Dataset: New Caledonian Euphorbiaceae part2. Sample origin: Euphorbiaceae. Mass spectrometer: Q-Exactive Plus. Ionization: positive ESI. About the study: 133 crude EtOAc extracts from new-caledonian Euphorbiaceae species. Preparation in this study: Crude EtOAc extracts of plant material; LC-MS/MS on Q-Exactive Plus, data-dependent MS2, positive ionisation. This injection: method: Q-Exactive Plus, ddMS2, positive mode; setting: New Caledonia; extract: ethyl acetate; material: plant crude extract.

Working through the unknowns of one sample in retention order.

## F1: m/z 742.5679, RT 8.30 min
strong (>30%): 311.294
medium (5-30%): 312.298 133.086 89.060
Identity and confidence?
Small ions: 133.086 C6H13O3+, 89.060 C4H9O2+. Formula: undetermined. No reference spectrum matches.

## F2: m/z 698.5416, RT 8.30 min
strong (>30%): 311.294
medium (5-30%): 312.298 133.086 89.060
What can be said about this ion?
Small ions: 133.086 C6H13O3+, 89.060 C4H9O2+. Formula: undetermined. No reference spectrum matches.

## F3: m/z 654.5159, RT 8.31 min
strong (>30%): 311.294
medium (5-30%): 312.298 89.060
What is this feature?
Small ions: 89.060 C4H9O2+. Formula: undetermined. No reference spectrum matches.

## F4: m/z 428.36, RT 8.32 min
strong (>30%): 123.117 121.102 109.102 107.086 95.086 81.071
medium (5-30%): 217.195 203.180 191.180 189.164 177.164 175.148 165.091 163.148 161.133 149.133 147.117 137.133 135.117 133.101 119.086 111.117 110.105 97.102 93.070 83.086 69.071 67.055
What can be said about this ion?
The ion is C29H47O2+. The selected precursor is its M+1 isotope peak. (p = 0.93)

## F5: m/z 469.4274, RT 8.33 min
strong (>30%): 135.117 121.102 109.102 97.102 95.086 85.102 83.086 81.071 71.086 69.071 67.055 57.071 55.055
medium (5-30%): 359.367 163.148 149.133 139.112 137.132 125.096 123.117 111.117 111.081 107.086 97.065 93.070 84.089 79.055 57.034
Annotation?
Small ions: 163.148 C12H19+, 149.133 C11H17+, 139.112 C9H15O+, 137.132 C10H17+, 135.117 C10H15+, 125.096 C8H13O+, 123.117 C9H15+, 121.102 C9H13+, 111.117 C8H15+, 111.081 C7H11O+, 109.102 C8H13+, 107.086 C8H11+, 97.102 C7H13+, 97.065 C6H9O+, 95.086 C7H11+, 93.070 C7H9+, 85.102 C6H13+, 79.055 C6H7+. Formula: undetermined. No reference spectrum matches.

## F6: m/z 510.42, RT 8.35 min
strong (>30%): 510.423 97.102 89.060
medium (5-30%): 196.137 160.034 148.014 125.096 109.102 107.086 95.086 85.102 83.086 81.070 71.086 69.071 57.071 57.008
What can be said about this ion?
Small ions: 125.096 C8H13O+, 109.102 C8H13+, 107.086 C8H11+, 97.102 C7H13+, 95.086 C7H11+, 89.060 C4H9O2+, 81.070 C6H9+, 71.086 C5H11+. Formula: undetermined. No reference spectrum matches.

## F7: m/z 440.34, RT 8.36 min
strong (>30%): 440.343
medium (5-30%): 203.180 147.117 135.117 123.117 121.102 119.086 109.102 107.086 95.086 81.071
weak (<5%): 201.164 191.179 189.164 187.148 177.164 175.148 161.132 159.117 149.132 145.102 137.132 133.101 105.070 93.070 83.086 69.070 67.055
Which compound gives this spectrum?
Small ions: 161.132 C12H17+, 159.117 C12H15+, 149.132 C11H17+, 147.117 C11H15+, 145.102 C11H13+, 137.132 C10H17+, 135.117 C10H15+, 133.101 C10H13+, 123.117 C9H15+, 121.102 C9H13+, 119.086 C9H11+, 109.102 C8H13+, 107.086 C8H11+, 105.070 C8H9+, 95.086 C7H11+, 93.070 C7H9+, 83.086 C6H11+, 81.071 C6H9+, 69.070 C5H9+, 67.055 C5H7+. Formula: undetermined. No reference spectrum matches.

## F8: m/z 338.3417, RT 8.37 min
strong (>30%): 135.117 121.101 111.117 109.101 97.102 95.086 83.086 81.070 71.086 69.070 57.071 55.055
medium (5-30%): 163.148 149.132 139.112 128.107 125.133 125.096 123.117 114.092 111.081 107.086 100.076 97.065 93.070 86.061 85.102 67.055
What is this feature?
Small ions: 139.112 C9H15O+, 135.117 C10H15+, 128.107 C7H14NO+, 125.133 C9H17+, 125.096 C8H13O+, 123.117 C9H15+, 121.101 C9H13+, 114.092 C6H12NO+, 111.117 C8H15+, 111.081 C7H11O+, 109.101 C8H13+, 107.086 C8H11+, 100.076 C5H10NO+, 97.102 C7H13+, 97.065 C6H9O+, 95.086 C7H11+, 93.070 C7H9+, 86.061 C4H8NO+, 85.102 C6H13+, 83.086 C6H11+, 81.070 C6H9+, 71.086 C5H11+. Formula: undetermined. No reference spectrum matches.

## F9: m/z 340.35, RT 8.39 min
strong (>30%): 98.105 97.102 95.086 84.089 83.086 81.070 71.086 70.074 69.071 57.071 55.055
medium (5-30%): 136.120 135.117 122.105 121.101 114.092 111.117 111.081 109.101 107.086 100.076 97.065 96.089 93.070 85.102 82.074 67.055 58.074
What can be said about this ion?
Small ions: 135.117 C10H15+, 121.101 C9H13+, 114.092 C6H12NO+, 111.117 C8H15+, 111.081 C7H11O+, 109.101 C8H13+, 107.086 C8H11+, 100.076 C5H10NO+, 97.102 C7H13+, 97.065 C6H9O+, 95.086 C7H11+, 93.070 C7H9+, 85.102 C6H13+, 83.086 C6H11+, 81.070 C6H9+. Formula: undetermined. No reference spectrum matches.

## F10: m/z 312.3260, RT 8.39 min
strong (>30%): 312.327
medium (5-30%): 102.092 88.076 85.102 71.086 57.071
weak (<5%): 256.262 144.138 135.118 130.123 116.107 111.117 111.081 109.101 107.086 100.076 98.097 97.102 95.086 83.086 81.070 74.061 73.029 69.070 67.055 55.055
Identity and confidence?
Small ions: 116.107 C6H14NO+, 109.101 C8H13+, 107.086 C8H11+, 102.092 C5H12NO+, 100.076 C5H10NO+, 98.097 C6H12N+, 97.102 C7H13+, 95.086 C7H11+, 88.076 C4H10NO+, 85.102 C6H13+, 83.086 C6H11+, 81.070 C6H9+, 74.061 C3H8NO+, 73.029 C3H5O2+, 71.086 C5H11+, 69.070 C5H9+, 67.055 C5H7+. Formula: undetermined. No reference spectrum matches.

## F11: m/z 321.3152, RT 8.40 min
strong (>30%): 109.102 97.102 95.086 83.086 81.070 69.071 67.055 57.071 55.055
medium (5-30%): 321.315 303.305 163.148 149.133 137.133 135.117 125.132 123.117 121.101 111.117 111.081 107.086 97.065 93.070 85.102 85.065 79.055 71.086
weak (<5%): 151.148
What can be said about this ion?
Small ions: 163.148 C12H19+, 149.133 C11H17+, 137.133 C10H17+, 135.117 C10H15+, 125.132 C9H17+, 123.117 C9H15+, 121.101 C9H13+, 111.117 C8H15+, 111.081 C7H11O+, 109.102 C8H13+, 107.086 C8H11+, 97.102 C7H13+, 97.065 C6H9O+, 95.086 C7H11+, 93.070 C7H9+, 85.102 C6H13+, 85.065 C5H9O+, 83.086 C6H11+, 81.070 C6H9+. Formula: undetermined. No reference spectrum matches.

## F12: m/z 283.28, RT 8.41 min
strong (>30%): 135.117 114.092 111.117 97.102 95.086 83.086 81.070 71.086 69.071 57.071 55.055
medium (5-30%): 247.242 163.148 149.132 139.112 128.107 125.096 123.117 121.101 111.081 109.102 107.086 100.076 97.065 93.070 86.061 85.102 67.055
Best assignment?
Small ions: 83.086 C6H11+, 81.070 C6H9+. Formula: undetermined. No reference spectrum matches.

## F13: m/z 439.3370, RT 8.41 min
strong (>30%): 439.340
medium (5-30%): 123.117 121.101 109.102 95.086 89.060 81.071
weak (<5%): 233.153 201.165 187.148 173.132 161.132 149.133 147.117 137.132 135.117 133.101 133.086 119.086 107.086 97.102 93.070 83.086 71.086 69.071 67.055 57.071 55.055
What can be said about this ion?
Small ions: 149.133 C11H17+, 147.117 C11H15+, 137.132 C10H17+, 135.117 C10H15+, 133.101 C10H13+, 133.086 C6H13O3+, 123.117 C9H15+, 121.101 C9H13+, 119.086 C9H11+, 109.102 C8H13+, 107.086 C8H11+, 97.102 C7H13+, 95.086 C7H11+, 93.070 C7H9+, 89.060 C4H9O2+, 83.086 C6H11+, 55.055 C4H7+. Formula: undetermined. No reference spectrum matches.

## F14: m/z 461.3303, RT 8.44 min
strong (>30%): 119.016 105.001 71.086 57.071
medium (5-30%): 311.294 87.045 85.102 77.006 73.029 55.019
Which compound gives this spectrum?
Small ions: 87.045 C4H7O2+, 85.102 C6H13+. Formula: undetermined. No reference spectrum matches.

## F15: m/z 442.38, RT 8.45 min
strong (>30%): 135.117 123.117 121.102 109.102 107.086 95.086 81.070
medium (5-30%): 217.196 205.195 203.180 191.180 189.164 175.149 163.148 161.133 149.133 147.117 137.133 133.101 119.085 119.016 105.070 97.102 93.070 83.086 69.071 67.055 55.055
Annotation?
Small ions: 163.148 C12H19+, 161.133 C12H17+, 149.133 C11H17+, 147.117 C11H15+, 137.133 C10H17+, 135.117 C10H15+, 133.101 C10H13+, 123.117 C9H15+, 121.102 C9H13+, 119.085 C9H11+, 109.102 C8H13+, 107.086 C8H11+, 105.070 C8H9+, 97.102 C7H13+, 95.086 C7H11+, 93.070 C7H9+, 83.086 C6H11+, 81.070 C6H9+, 67.055 C5H7+. Formula: undetermined. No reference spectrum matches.

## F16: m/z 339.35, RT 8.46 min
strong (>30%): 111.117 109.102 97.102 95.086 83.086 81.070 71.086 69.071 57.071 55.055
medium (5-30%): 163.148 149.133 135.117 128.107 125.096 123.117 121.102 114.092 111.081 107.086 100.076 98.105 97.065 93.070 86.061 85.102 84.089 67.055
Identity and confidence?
Small ions: 135.117 C10H15+, 128.107 C7H14NO+, 125.096 C8H13O+, 123.117 C9H15+, 121.102 C9H13+, 114.092 C6H12NO+, 111.117 C8H15+, 111.081 C7H11O+, 109.102 C8H13+, 107.086 C8H11+, 100.076 C5H10NO+, 97.102 C7H13+, 97.065 C6H9O+, 95.086 C7H11+, 93.070 C7H9+, 86.061 C4H8NO+, 85.102 C6H13+, 83.086 C6H11+, 81.070 C6H9+. Formula: undetermined. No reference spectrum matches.

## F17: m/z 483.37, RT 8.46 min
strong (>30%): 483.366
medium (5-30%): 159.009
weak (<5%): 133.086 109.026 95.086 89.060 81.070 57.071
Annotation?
Small ions: 133.086 C6H13O3+, 89.060 C4H9O2+. Formula: undetermined. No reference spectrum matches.

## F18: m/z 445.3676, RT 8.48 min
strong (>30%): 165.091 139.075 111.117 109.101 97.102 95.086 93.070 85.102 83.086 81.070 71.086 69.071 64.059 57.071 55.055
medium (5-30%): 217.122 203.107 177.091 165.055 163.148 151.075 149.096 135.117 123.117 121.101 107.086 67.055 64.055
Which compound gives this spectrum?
Small ions: 163.148 C12H19+, 149.096 C10H13O+, 135.117 C10H15+, 123.117 C9H15+, 121.101 C9H13+, 111.117 C8H15+, 109.101 C8H13+, 107.086 C8H11+, 97.102 C7H13+, 95.086 C7H11+, 93.070 C7H9+, 85.102 C6H13+, 83.086 C6H11+, 81.070 C6H9+, 71.086 C5H11+, 67.055 C5H7+. Formula: undetermined. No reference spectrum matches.

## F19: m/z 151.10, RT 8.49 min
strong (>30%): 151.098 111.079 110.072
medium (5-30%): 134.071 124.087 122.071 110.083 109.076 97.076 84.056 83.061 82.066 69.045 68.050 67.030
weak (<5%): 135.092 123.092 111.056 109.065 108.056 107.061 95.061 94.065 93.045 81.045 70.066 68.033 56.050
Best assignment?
Small ions: 122.071 C6H8N3+, 110.072 C5H8N3+, 109.076 C6H9N2+, 109.065 C7H9O+, 97.076 C5H9N2+, 95.061 C5H7N2+, 93.045 C5H5N2+, 84.056 C3H6N3+, 83.061 C4H7N2+, 82.066 C5H8N+, 81.045 C4H5N2+, 68.050 C4H6N+. Formula: undetermined. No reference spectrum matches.
